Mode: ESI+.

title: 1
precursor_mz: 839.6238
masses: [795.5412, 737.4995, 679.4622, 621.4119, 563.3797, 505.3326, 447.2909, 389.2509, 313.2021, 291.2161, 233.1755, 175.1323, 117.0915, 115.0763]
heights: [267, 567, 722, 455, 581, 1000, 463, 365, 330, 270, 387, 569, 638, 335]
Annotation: Low-mass fragments fit 117.0915 C6H13O2+, 115.0763 C6H11O2+. Eluted at 524 s.

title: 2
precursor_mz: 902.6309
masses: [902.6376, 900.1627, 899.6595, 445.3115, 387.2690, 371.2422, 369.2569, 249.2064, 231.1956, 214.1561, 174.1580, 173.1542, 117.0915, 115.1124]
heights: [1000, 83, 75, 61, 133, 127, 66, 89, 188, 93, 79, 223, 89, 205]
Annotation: Low-mass fragments fit 173.1542 C10H21O2+, 117.0915 C6H13O2+, 115.1124 C7H15O+. Eluted at 529 s.

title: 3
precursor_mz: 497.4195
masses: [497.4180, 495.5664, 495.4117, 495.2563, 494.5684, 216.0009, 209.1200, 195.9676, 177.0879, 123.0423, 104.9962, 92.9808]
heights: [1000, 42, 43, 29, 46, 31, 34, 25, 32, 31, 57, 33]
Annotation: Best ion formula, uncertain: C30H57O5+. This ion alone may not settle the call. Eluted at 538 s.

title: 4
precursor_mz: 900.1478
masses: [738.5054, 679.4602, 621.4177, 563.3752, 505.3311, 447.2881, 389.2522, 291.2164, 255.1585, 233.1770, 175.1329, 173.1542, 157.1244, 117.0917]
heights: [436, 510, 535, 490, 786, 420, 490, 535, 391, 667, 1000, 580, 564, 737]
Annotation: Low-mass fragments fit 173.1542 C10H21O2+, 117.0917 C6H13O2+. Eluted at 540 s.

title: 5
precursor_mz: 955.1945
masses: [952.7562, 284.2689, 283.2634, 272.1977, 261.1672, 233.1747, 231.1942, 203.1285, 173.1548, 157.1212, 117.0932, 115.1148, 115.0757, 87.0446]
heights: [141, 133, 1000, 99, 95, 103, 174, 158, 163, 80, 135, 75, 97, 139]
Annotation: Low-mass fragments fit 173.1548 C10H21O2+, 115.0757 C6H11O2+, 87.0446 C4H7O2+. Eluted at 571 s.

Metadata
Species: Homo sapiens
Acquired on: maXis
Preparation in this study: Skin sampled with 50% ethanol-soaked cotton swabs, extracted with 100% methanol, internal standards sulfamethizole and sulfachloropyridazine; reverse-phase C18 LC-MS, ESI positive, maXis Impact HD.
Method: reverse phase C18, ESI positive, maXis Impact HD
Extract: methanol 100%
Treatment: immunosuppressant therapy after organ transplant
Clinical group: transplant recipients, chronic illness
Material: axilla skin swab
Side: Right
Time: clinic visit
Title: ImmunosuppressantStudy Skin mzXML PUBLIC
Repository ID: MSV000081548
